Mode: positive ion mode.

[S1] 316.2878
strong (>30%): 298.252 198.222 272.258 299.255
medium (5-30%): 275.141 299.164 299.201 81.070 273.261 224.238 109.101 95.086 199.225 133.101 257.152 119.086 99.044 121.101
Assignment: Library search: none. No formula scored well. Fragments with one fitting formula: 109.101 C8H13+, 95.086 C7H11+, 81.070 C6H9+. Eluted at 560 s.

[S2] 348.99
strong (>30%): 348.990 272.982
medium (5-30%): 139.015 318.279 176.083 332.237 257.000 98.984 196.975 85.101
weak (<5%): 135.081 95.086 101.060 273.985 109.101 309.146 81.070 119.085
Assignment: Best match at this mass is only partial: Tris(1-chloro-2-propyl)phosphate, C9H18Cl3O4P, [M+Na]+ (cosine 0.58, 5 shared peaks). No formula scored well. Fragments with one fitting formula: 109.101 C8H13+, 95.086 C7H11+, 85.101 C6H13+, 81.070 C6H9+. Eluted at 560 s.

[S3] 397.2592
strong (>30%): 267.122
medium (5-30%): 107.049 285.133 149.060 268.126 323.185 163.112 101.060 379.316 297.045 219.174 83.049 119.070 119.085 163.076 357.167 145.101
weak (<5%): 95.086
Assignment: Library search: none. No formula scored well. Fragments with one fitting formula: 119.085 C9H11+, 119.070 C5H11O3+. Eluted at 561 s.

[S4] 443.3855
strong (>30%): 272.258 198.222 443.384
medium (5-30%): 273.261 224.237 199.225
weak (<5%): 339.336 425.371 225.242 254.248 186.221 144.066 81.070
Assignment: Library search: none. No formula scored well. Eluted at 562 s.

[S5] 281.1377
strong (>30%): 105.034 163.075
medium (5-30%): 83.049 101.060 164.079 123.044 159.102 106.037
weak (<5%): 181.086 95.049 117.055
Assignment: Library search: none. No formula scored well. Eluted at 563 s.

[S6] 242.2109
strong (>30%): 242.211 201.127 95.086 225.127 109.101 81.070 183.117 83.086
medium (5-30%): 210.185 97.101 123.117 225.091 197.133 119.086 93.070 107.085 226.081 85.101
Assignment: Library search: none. No formula scored well. Fragments with one fitting formula: 123.117 C9H15+, 109.101 C8H13+, 97.101 C7H13+, 95.086 C7H11+, 85.101 C6H13+, 83.086 C6H11+, 81.070 C6H9+. Eluted at 563 s.

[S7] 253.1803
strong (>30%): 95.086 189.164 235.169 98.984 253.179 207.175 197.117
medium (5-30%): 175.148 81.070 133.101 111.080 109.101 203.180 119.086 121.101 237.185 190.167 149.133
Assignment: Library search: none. No formula scored well. Fragments with one fitting formula: 149.133 C11H17+, 133.101 C10H13+, 119.086 C9H11+, 109.101 C8H13+, 95.086 C7H11+, 81.070 C6H9+. Eluted at 567 s.

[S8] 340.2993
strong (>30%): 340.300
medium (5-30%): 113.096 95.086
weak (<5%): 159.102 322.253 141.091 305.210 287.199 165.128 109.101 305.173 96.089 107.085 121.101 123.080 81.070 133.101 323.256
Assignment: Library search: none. No formula scored well. Fragments with one fitting formula: 133.101 C10H13+, 121.101 C9H13+, 109.101 C8H13+, 107.085 C8H11+, 95.086 C7H11+, 81.070 C6H9+. Eluted at 572 s.

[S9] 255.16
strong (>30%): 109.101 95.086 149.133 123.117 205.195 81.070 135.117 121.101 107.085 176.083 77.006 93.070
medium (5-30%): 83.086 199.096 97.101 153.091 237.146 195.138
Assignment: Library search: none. No formula scored well. Fragments with one fitting formula: 149.133 C11H17+, 135.117 C10H15+, 123.117 C9H15+, 121.101 C9H13+, 109.101 C8H13+, 107.085 C8H11+, 97.101 C7H13+, 95.086 C7H11+, 93.070 C7H9+, 83.086 C6H11+, 81.070 C6H9+. Eluted at 575 s.

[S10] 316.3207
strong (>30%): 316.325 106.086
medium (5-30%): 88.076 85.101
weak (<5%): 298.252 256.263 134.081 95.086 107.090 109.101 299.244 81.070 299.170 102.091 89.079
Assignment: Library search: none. No formula scored well. Fragments with one fitting formula: 106.086 C4H12NO2+, 88.076 C4H10NO+, 85.101 C6H13+. Eluted at 577 s.

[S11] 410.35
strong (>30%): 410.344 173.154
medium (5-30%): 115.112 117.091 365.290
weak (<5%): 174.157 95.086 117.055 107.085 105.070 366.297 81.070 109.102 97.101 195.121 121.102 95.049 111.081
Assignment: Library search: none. No formula scored well. Fragments with one fitting formula: 121.102 C9H13+, 117.055 C5H9O3+, 109.102 C8H13+, 107.085 C8H11+, 105.070 C8H9+, 97.101 C7H13+, 95.086 C7H11+, 81.070 C6H9+. Eluted at 579 s.

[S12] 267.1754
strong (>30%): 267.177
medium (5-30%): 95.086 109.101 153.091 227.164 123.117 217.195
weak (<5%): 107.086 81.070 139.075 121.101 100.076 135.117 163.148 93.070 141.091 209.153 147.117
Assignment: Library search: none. No formula scored well. Fragments with one fitting formula: 163.148 C12H19+, 135.117 C10H15+, 123.117 C9H15+, 121.101 C9H13+, 109.101 C8H13+, 107.086 C8H11+, 95.086 C7H11+, 93.070 C7H9+, 81.070 C6H9+. Eluted at 581 s.

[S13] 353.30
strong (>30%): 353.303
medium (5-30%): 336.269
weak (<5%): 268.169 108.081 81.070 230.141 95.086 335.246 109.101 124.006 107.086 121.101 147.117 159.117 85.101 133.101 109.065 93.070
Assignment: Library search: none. No formula scored well. Fragments with one fitting formula: 133.101 C10H13+, 109.101 C8H13+, 108.081 C7H10N+, 107.086 C8H11+, 95.086 C7H11+, 93.070 C7H9+, 85.101 C6H13+, 81.070 C6H9+. Eluted at 585 s.

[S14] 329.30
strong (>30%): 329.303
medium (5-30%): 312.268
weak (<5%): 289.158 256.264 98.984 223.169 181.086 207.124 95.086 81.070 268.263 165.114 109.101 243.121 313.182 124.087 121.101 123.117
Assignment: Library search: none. No formula scored well. Fragments with one fitting formula: 123.117 C9H15+, 121.101 C9H13+, 109.101 C8H13+, 95.086 C7H11+, 81.070 C6H9+. Eluted at 585 s.

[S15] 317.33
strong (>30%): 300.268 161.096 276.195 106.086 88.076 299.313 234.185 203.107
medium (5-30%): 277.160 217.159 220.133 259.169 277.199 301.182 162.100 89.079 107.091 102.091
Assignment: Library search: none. No formula scored well. Fragments with one fitting formula: 106.086 C4H12NO2+, 88.076 C4H10NO+. Eluted at 590 s.

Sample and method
Source given for the study: environmental samples
Acquired on: Q Exactive
Study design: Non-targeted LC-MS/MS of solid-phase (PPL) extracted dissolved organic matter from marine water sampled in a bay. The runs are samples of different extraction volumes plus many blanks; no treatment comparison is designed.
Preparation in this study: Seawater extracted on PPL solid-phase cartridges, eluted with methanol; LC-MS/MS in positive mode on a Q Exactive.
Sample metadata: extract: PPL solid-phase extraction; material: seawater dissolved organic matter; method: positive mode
Title: Marine DOM Hawaii K-Bay Survey
